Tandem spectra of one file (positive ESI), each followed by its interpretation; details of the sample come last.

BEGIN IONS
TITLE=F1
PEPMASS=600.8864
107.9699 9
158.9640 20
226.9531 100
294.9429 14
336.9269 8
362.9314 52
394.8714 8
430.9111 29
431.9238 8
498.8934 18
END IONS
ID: Reads as inorganic or metal-containing ion. A better scan would help confirm this. Retention 10.8 min.

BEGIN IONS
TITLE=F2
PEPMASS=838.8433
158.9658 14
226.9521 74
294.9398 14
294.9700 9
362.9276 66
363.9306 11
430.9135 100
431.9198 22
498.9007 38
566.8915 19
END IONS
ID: Probably not a sample metabolite as such: salt cluster ion, C12H12O24Na13+. Retention 10.9 min.

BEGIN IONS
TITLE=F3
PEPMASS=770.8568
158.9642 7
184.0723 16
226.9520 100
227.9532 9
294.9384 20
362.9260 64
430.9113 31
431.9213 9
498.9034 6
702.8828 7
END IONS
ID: Probably not a sample metabolite as such: salt cluster ion, C11H7O18F6Na10+. A better scan would help confirm this. Retention 11.0 min.

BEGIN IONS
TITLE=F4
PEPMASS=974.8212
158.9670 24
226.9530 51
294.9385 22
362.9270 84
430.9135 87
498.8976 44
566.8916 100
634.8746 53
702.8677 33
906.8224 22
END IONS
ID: Tentative composition C63H108NO6+. Some main peaks are unassigned, so the spectrum may be mixed. Retention 11.0 min.

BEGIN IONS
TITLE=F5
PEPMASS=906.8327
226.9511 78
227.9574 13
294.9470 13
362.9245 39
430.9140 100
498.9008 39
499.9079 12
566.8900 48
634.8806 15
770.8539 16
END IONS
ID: Probably not a sample metabolite as such: salt cluster ion, C13H13O26Na14+. Retention 11.1 min.

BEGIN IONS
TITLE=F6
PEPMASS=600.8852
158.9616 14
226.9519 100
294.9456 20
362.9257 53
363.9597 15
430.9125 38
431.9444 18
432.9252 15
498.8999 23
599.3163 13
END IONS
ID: Reads as inorganic or metal-containing ion. A better scan would help confirm this. Retention 11.3 min.

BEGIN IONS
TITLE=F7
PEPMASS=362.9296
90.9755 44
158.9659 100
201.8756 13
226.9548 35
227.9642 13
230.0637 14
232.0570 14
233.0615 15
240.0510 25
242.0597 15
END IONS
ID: Reads as inorganic or metal-containing ion. A better scan would help confirm this. Retention 11.8 min.

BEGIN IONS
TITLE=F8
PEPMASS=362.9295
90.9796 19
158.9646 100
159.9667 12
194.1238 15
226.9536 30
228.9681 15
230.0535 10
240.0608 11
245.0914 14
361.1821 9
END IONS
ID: Reads as inorganic or metal-containing ion. Retention 11.8 min.

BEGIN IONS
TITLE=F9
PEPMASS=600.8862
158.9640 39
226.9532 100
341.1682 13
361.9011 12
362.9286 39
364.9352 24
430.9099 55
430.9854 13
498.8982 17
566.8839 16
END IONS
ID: Reads as inorganic or metal-containing ion. A better scan would help confirm this. Retention 11.8 min.

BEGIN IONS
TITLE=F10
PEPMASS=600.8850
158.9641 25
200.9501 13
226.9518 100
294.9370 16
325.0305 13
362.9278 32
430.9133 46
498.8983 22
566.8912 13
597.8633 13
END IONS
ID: Reads as inorganic or metal-containing ion. A better scan would help confirm this. Retention 11.9 min.

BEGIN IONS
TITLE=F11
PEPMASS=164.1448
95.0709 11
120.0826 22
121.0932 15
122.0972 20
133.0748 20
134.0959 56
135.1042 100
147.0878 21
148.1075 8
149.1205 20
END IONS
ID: Tentative composition C11H18N+. Retention 11.9 min.
Fragment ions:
m/z 122.0972 C8H12N+ (C3H6 lost)
m/z 134.0959 C9H12N+ (C2H6 lost)

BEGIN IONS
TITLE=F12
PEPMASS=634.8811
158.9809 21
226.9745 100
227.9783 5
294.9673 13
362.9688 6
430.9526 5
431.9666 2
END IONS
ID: Reads as inorganic or metal-containing ion. A better scan would help confirm this. Retention 12.0 min.

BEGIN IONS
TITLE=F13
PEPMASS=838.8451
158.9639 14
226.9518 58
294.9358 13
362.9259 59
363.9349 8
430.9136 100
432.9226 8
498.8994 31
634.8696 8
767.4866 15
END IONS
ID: Probably not a sample metabolite as such: salt cluster ion, C12H8O20F6Na11+. Retention 12.1 min.

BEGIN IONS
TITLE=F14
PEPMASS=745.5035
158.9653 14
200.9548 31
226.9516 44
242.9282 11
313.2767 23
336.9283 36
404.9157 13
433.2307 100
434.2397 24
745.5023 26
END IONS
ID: Tentative composition C38H75NaO10P+. A better scan would help confirm this. Retention 12.2 min.

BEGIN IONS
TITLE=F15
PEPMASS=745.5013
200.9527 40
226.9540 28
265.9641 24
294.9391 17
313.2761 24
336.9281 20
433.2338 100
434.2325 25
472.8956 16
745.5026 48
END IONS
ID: Tentative composition C38H75NaO10P+. A better scan would help confirm this. Some main peaks are unassigned, so the spectrum may be mixed. Retention 12.2 min.

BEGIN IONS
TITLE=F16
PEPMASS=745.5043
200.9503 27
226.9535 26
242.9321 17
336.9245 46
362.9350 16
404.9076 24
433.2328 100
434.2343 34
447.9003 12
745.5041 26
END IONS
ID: Tentative composition C38H75NaO10P+. A better scan would help confirm this. Retention 12.3 min.

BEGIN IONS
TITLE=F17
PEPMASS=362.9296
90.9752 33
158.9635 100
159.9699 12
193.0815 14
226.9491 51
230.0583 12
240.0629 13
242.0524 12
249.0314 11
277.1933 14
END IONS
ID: Reads as inorganic or metal-containing ion. A better scan would help confirm this. Retention 12.3 min.

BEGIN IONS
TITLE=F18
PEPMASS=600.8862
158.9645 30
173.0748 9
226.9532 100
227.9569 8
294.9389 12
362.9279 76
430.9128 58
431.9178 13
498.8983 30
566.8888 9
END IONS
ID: Reads as inorganic or metal-containing ion. Retention 12.4 min.

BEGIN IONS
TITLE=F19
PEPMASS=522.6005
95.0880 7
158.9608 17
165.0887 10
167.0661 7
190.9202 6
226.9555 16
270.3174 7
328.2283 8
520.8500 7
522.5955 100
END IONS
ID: Tentative composition C36H76N+. A better scan would help confirm this. Retention 12.5 min.

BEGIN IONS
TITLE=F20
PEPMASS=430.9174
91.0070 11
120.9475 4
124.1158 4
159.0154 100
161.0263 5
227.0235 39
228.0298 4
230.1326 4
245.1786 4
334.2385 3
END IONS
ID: Reads as inorganic or metal-containing ion. A better scan would help confirm this. Retention 12.5 min.

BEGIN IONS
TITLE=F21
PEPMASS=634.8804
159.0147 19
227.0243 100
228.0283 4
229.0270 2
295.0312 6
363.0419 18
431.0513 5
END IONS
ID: Reads as inorganic or metal-containing ion. A better scan would help confirm this. Retention 12.5 min.

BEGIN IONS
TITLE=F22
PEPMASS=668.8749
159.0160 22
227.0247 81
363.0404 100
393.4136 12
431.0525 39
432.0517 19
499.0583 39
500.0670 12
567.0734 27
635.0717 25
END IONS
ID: Reads as inorganic or metal-containing ion. A better scan would help confirm this. Retention 12.5 min.

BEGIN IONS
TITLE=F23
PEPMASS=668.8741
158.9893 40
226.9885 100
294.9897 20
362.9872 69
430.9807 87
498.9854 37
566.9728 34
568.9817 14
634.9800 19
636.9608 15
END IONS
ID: Reads as inorganic or metal-containing ion. A better scan would help confirm this. Retention 12.5 min.

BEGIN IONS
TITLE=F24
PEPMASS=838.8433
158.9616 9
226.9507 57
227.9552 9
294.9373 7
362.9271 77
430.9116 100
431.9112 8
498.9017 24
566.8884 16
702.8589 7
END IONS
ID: Probably not a sample metabolite as such: salt cluster ion, C12H12O24Na13+. Retention 12.6 min.

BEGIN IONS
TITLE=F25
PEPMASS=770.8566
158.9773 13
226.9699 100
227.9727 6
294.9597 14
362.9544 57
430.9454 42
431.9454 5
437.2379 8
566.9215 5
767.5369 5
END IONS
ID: Probably not a sample metabolite as such: salt cluster ion, C11H7O18F6Na10+. A better scan would help confirm this. Retention 12.6 min.

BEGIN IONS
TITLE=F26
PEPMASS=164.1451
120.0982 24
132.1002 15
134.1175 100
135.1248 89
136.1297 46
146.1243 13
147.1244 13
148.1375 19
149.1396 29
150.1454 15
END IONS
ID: Tentative composition C11H18N+. A better scan would help confirm this. Some main peaks are unassigned, so the spectrum may be mixed. Retention 12.9 min.

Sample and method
Study organism: Scleractinia
Instrument: maXis
Preparation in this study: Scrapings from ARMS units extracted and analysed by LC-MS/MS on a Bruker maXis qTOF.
Material: ARMS unit scrapings
Setting: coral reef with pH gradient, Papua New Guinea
Method: maXis qTOF LC-MS
Project: Papua New Guinea pH gradient ARMS
Keywords: marine, coral, ARMS
Accession: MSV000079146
